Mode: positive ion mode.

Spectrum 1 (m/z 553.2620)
86.061	16	C4H8NO+
127.087	91	C6H11N2O+
132.066	13	C5H10NO3+
155.082	47	C7H11N2O2+
171.076	23	C7H11N2O3+
229.118	100	C10H17N2O4+
250.119	12	C12H16N3O3+
268.129	15	C12H18N3O4+
286.140	10	C12H20N3O5+
325.151	13
383.193	14	C17H27N4O6+
399.187	18	C17H27N4O7+
422.203	16	C19H28N5O6+
553.262	62	C24H37N6O9+ precursor
What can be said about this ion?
Tentatively NCC(=O)N1CCCC1C(=O)N1CC(O)CC1C(=O)NCC(=O)N1CCCC1C(=O)N1CC(O)CC1C(=O)O or a related isomer (C24H36N6O9, [M+H]+). Class: Carboxylic acids and derivatives. tR 1.0 min.
Chance of each structure for C24H36N6O9 [M+H]+: NCC(=O)N1CCCC1C(=O)N1CC(O)CC1C(=O)NCC(=O)N1CCCC1C(=O)N1CC(O)CC1C(=O)O: 0.55; not listed: 0.45

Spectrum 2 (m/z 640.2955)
86.061	9	C4H8NO+
127.087	19	C6H11N2O+
132.066	15	C5H10NO3+
155.082	19	C7H11N2O2+
171.076	10	C7H11N2O3+
229.118	100	C10H17N2O4+
268.129	9	C12H18N3O4+
286.140	11	C12H20N3O5+
394.172	10
399.187	11
412.182	9
496.240	55	C22H34N5O8+
509.236	8	C22H33N6O8+
640.295	19	C27H42N7O11+ precursor
What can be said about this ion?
Ion C27H42N7O11+, likely [M+H]+ of C27H41N7O11; structure open. tR 1.0 min.

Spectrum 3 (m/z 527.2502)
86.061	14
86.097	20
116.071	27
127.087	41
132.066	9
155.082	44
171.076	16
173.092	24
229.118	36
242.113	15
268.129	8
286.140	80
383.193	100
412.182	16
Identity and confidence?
Small ions: 173.092 C7H13N2O3+, 171.076 C7H11N2O3+, 155.082 C7H11N2O2+, 132.066 C5H10NO3+, 127.087 C6H11N2O+, 116.071 C5H10NO2+, 86.097 C5H12N+, 86.061 C4H8NO+. Often a marker: 86.097 (leucine or isoleucine immonium); isomers are possible. Tentative formulas, best first: C23H41N2NaO8P+, score 0.33; C27H35N4O7+, score 0.10. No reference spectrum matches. tR 1.0 min.

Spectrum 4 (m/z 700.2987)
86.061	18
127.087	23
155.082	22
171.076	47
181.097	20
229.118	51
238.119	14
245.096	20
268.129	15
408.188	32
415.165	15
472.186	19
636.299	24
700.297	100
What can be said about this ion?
Small ions: 171.076 C7H11N2O3+, 155.082 C7H11N2O2+, 127.087 C6H11N2O+, 86.061 C4H8NO+. Formula: undetermined. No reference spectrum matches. tR 1.0 min.

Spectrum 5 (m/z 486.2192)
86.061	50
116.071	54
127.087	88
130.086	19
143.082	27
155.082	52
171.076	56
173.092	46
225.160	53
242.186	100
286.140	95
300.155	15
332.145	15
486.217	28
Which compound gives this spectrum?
Small ions: 173.092 C7H13N2O3+, 171.076 C7H11N2O3+, 155.082 C7H11N2O2+, 143.082 C6H11N2O2+, 130.086 C6H12NO2+, 127.087 C6H11N2O+, 116.071 C5H10NO2+, 86.061 C4H8NO+. Tentative formulas, best first: C20H32N5O9+, score 0.25. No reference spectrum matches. tR 1.0 min.

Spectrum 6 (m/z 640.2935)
86.061	5	C4H8NO+
127.087	21	C6H11N2O+
132.066	15	C5H10NO3+
155.082	23	C7H11N2O2+
171.076	5	C7H11N2O3+
229.118	100	C10H17N2O4+
266.113	10	C12H16N3O4+
286.140	13	C12H20N3O5+
309.156	5
337.151	6
394.172	10
412.182	7
496.240	22	C22H34N5O8+
640.295	16	C27H42N7O11+ precursor
What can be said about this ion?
Ion C27H42N7O11+, likely [M+H]+ of C27H41N7O11; structure open. tR 1.0 min.

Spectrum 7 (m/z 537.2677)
86.061	13	C4H8NO+
116.071	15	C5H10NO2+
127.087	83	C6H11N2O+
132.066	4	C5H10NO3+
155.082	44	C7H11N2O2+
171.076	16	C7H11N2O3+
213.123	100	C10H17N2O3+
250.119	12	C12H16N3O3+
268.129	13	C12H18N3O4+
325.151	12	C14H21N4O5+
383.193	20	C17H27N4O6+
422.204	16	C19H28N5O6+
480.245	8	C22H34N5O7+ loss of C2H3NO
537.267	47	C24H37N6O8+ precursor
What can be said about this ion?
Ion C24H37N6O8+, likely [M+H]+ of C24H36N6O8; structure open. tR 1.0 min.
Chance of each structure for C24H36N6O8 [M+H]+: NCC(=O)N1CCCC1C(=O)N1CC(O)CC1C(=O)NCC(=O)N1CCCC1C(=O)N1CC(O)CC1C=O: 0.30; not listed: 0.70

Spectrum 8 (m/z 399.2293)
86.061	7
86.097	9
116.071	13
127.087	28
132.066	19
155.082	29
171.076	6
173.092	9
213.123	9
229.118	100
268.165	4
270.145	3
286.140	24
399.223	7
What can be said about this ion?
Small ions: 173.092 C7H13N2O3+, 171.076 C7H11N2O3+, 155.082 C7H11N2O2+, 132.066 C5H10NO3+, 127.087 C6H11N2O+, 116.071 C5H10NO2+, 86.097 C5H12N+, 86.061 C4H8NO+. Tentative formulas, best first: C23H31N2O4+, score 0.18. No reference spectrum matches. tR 1.0 min.

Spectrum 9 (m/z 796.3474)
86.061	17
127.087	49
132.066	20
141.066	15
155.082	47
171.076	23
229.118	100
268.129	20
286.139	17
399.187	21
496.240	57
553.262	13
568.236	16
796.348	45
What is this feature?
Small ions: 171.076 C7H11N2O3+, 155.082 C7H11N2O2+, 141.066 C6H9N2O2+, 132.066 C5H10NO3+, 127.087 C6H11N2O+, 86.061 C4H8NO+. Formula: undetermined. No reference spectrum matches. tR 1.0 min.

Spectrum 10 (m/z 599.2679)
86.061	16	C4H8NO+
127.087	17	C6H11N2O+
132.066	17	C5H10NO3+
141.066	7	C6H9N2O2+
143.082	8	C6H11N2O2+
155.082	17	C7H11N2O2+
171.076	34	C7H11N2O3+
173.092	7	C7H13N2O3+
229.118	100	C10H17N2O4+
243.134	13	C11H19N2O4+
268.129	11	C12H18N3O4+
286.140	12	C12H20N3O5+
399.188	63
413.203	7
What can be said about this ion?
Ion C25H39N6O11+, likely [M+H]+ of C25H38N6O11; structure open. tR 1.0 min.

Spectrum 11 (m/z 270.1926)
86.097	2
98.060	6	C5H8NO+
141.102	2
166.123	2
182.165	3
183.149	24	C10H19N2O+ loss of C2H5N3O
210.160	3
211.144	86	C11H19N2O2+ loss of CH5N3
253.166	16	C12H21N4O2+ loss of NH3
270.192	100	C12H24N5O2+ precursor
What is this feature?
Tentatively cyclo(L-Leu-Arg), CC(C)CC1NC(=O)C(CCCNC(=N)N)NC1=O or a related isomer (C12H23N5O2, [M+H]+). Class: Carboxylic acids and derivatives. tR 1.0 min.
Chance of each structure for C12H23N5O2 [M+H]+: cyclo(L-Leu-Arg), CC(C)CC1NC(=O)C(CCCNC(=N)N)NC1=O: 0.36; CCC(C)C1NC(=O)C(CCCNC(=N)N)NC1=O (in silico): 0.08; not listed: 0.56

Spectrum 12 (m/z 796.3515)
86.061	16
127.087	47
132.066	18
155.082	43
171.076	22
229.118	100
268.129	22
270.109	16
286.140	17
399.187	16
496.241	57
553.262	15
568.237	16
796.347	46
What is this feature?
Small ions: 171.076 C7H11N2O3+, 155.082 C7H11N2O2+, 132.066 C5H10NO3+, 127.087 C6H11N2O+, 86.061 C4H8NO+. Formula: undetermined. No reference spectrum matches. tR 1.1 min.

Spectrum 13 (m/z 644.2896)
86.061	17	C4H8NO+
127.087	9	C6H11N2O+
141.066	9	C6H9N2O2+
143.082	10	C6H11N2O2+
155.082	10	C7H11N2O2+
171.076	28	C7H11N2O3+
171.113	14	C8H15N2O2+
177.087	10	C6H13N2O4+
199.108	18	C9H15N2O3+
256.129	14	C11H18N3O4+
274.140	51	C11H20N3O5+
351.166	11
426.198	10
444.209	100
Which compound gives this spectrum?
Ion formula probably C26H42N7O12+. This ion alone may not settle the call. tR 1.1 min.

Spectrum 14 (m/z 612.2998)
86.061	18	C4H8NO+
116.071	6	C5H10NO2+
127.087	11	C6H11N2O+
143.082	8	C6H11N2O2+
155.082	13	C7H11N2O2+
171.076	40	C7H11N2O3+
173.092	6	C7H13N2O3+
189.087	53	C7H13N2O4+
215.139	34	C10H19N2O3+
216.143	6
229.118	9	C10H17N2O4+
268.129	11	C12H18N3O4+
286.140	100	C12H20N3O5+
456.209	69	C19H30N5O8+
Identity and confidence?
Ion formula probably C26H42N7O10+. A better scan would help confirm this. tR 1.1 min.

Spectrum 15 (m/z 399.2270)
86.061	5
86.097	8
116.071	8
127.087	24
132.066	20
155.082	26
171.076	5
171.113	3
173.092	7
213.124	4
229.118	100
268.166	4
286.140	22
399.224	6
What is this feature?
Small ions: 173.092 C7H13N2O3+, 155.082 C7H11N2O2+, 132.066 C5H10NO3+, 127.087 C6H11N2O+, 116.071 C5H10NO2+, 86.097 C5H12N+, 86.061 C4H8NO+. Formula: undetermined. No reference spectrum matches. tR 1.1 min.

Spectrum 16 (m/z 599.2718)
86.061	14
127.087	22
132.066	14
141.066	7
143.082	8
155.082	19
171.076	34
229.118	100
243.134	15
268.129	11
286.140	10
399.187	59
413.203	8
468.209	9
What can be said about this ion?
Small ions: 171.076 C7H11N2O3+, 155.082 C7H11N2O2+, 143.082 C6H11N2O2+, 141.066 C6H9N2O2+, 132.066 C5H10NO3+, 127.087 C6H11N2O+, 86.061 C4H8NO+. Tentative formulas, best first: C30H39N4O9+, score 0.08. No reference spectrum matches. tR 1.1 min.

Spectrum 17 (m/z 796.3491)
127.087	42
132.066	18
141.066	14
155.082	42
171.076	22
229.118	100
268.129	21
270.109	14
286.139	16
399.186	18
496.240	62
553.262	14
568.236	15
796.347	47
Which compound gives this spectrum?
Small ions: 171.076 C7H11N2O3+, 155.082 C7H11N2O2+, 141.066 C6H9N2O2+, 132.066 C5H10NO3+, 127.087 C6H11N2O+. Formula: undetermined. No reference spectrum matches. tR 1.1 min.

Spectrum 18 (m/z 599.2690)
86.061	14	C4H8NO+
127.087	20	C6H11N2O+
132.066	14	C5H10NO3+
141.066	7	C6H9N2O2+
143.082	8	C6H11N2O2+
155.081	18	C7H11N2O2+
171.076	34	C7H11N2O3+
229.118	100	C10H17N2O4+
243.134	15	C11H19N2O4+
268.129	11	C12H18N3O4+
286.140	9	C12H20N3O5+
399.187	57
413.203	7
468.209	8	C20H30N5O8+
What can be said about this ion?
Ion C25H39N6O11+, likely [M+H]+ of C25H38N6O11; structure open. tR 1.1 min.

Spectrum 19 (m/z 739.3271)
86.061	24	C4H8NO+
116.071	23	C5H10NO2+
127.087	18	C6H11N2O+
143.082	13	C6H11N2O2+
155.082	18	C7H11N2O2+
171.076	59	C7H11N2O3+
173.092	21	C7H13N2O3+
229.118	21	C10H17N2O4+
268.129	17	C12H18N3O4+
286.140	54	C12H20N3O5+
383.193	100
438.199	10
553.262	83
739.327	13	C31H47N8O13+ precursor
Annotation?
Ion C31H47N8O13+, likely [M+H]+ of C31H46N8O13; structure open. tR 1.1 min.

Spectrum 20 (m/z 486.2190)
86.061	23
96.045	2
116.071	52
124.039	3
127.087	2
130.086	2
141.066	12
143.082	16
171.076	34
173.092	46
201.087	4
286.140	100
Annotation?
Small ions: 173.092 C7H13N2O3+, 171.076 C7H11N2O3+, 143.082 C6H11N2O2+, 141.066 C6H9N2O2+, 116.071 C5H10NO2+, 86.061 C4H8NO+. Formula: undetermined. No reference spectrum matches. tR 1.1 min.

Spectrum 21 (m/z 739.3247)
86.061	26	C4H8NO+
116.071	22	C5H10NO2+
127.087	18	C6H11N2O+
143.082	13	C6H11N2O2+
155.082	18	C7H11N2O2+
171.076	59	C7H11N2O3+
173.092	21	C7H13N2O3+
229.118	19	C10H17N2O4+
268.129	18	C12H18N3O4+
286.140	54	C12H20N3O5+
383.193	100
496.241	10
553.262	86
739.327	13	C31H47N8O13+ precursor
What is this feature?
Ion C31H47N8O13+, likely [M+H]+ of C31H46N8O13; structure open. tR 1.1 min.

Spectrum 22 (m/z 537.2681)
86.061	12	C4H8NO+
116.071	14	C5H10NO2+
127.087	81	C6H11N2O+
155.082	43	C7H11N2O2+
171.076	15	C7H11N2O3+
213.123	100	C10H17N2O3+
250.119	12	C12H16N3O3+
268.129	13	C12H18N3O4+
325.151	12	C14H21N4O5+
383.193	21	C17H27N4O6+
422.204	16	C19H28N5O6+
480.246	8	C22H34N5O7+ loss of C2H3NO
519.256	4
537.267	49	C24H37N6O8+ precursor
Which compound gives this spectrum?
Ion C24H37N6O8+, likely [M+H]+ of C24H36N6O8; structure open. tR 1.1 min.
Chance of each structure for C24H36N6O8 [M+H]+: NCC(=O)N1CCCC1C(=O)N1CC(O)CC1C(=O)NCC(=O)N1CCCC1C(=O)N1CC(O)CC1C=O: 0.30; not listed: 0.70

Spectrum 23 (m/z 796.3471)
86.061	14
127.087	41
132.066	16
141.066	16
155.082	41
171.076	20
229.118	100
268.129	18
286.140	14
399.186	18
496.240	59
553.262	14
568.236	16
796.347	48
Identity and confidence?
Small ions: 171.076 C7H11N2O3+, 155.082 C7H11N2O2+, 141.066 C6H9N2O2+, 132.066 C5H10NO3+, 127.087 C6H11N2O+, 86.061 C4H8NO+. Formula: undetermined. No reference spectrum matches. tR 1.1 min.

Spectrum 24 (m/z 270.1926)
86.097	2
98.060	5	C5H8NO+
182.165	3
183.149	22	C10H19N2O+ loss of C2H5N3O
210.160	4	C11H20N3O+ loss of CH4N2O
211.144	79	C11H19N2O2+ loss of CH5N3
253.166	15	C12H21N4O2+ loss of NH3
270.192	100	C12H24N5O2+ precursor
Identity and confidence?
Tentatively cyclo(L-Leu-Arg), CC(C)CC1NC(=O)C(CCCNC(=N)N)NC1=O or a related isomer (C12H23N5O2, [M+H]+). Class: Carboxylic acids and derivatives. tR 1.1 min.
Chance of each structure for C12H23N5O2 [M+H]+: cyclo(L-Leu-Arg), CC(C)CC1NC(=O)C(CCCNC(=N)N)NC1=O: 0.36; CCC(C)C1NC(=O)C(CCCNC(=N)N)NC1=O (in silico): 0.08; not listed: 0.56

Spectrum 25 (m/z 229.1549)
84.081	7	C5H10N+
86.097	53	C5H12N+
116.071	100	C5H10NO2+
183.149	7	C10H19N2O+ loss of CH2O2
229.155	81	C11H21N2O3+ precursor
What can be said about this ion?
Tentatively H-Ile-Pro-OH, CCC(C)C(N)C(=O)N1CCCC1C(=O)O or a related isomer (C11H20N2O3, [M+H]+). tR 1.1 min.
Chance of each structure for C11H20N2O3 [M+H]+: H-Ile-Pro-OH, CCC(C)C(N)C(=O)N1CCCC1C(=O)O: 0.18; Leucylproline, CC(C)CC(N)C(=O)N1CCCC1C(=O)O: 0.14; not listed: 0.68

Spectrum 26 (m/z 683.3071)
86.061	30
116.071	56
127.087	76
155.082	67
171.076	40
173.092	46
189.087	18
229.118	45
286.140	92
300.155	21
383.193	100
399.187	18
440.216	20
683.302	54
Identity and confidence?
Small ions: 173.092 C7H13N2O3+, 171.076 C7H11N2O3+, 155.082 C7H11N2O2+, 127.087 C6H11N2O+, 116.071 C5H10NO2+, 86.061 C4H8NO+. Formula: undetermined. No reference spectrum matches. tR 1.2 min.

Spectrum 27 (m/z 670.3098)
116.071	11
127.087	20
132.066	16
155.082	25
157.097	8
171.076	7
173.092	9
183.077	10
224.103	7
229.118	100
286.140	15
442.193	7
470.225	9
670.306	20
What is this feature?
Small ions: 173.092 C7H13N2O3+, 171.076 C7H11N2O3+, 157.097 C7H13N2O2+, 155.082 C7H11N2O2+, 132.066 C5H10NO3+, 127.087 C6H11N2O+, 116.071 C5H10NO2+. Tentative formulas, best first: C36H45N3NaO8+, score 0.28. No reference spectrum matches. tR 1.2 min.

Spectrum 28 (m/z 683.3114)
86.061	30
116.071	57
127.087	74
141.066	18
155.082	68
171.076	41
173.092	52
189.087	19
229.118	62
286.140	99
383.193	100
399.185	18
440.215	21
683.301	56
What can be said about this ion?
Small ions: 173.092 C7H13N2O3+, 171.076 C7H11N2O3+, 155.082 C7H11N2O2+, 141.066 C6H9N2O2+, 127.087 C6H11N2O+, 116.071 C5H10NO2+, 86.061 C4H8NO+. Formula: undetermined. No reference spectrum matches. tR 1.2 min.

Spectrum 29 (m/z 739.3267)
86.061	23	C4H8NO+
116.071	26	C5H10NO2+
127.087	16	C6H11N2O+
143.082	12	C6H11N2O2+
155.082	17	C7H11N2O2+
171.076	59	C7H11N2O3+
173.092	43	C7H13N2O3+
229.118	25	C10H17N2O4+
268.129	17	C12H18N3O4+
286.140	55	C12H20N3O5+
383.193	100
438.199	10
553.262	87
739.326	13	C31H47N8O13+ precursor
What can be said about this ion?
Ion C31H47N8O13+, likely [M+H]+ of C31H46N8O13; structure open. tR 1.2 min.

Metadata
Organism or sample type: Alteromonas
Mass spectrometer: Q Exactive
Genotype: wild type
Medium: iron-supplemented medium
Extract: PPL SPE, acidified to pH 2
Method: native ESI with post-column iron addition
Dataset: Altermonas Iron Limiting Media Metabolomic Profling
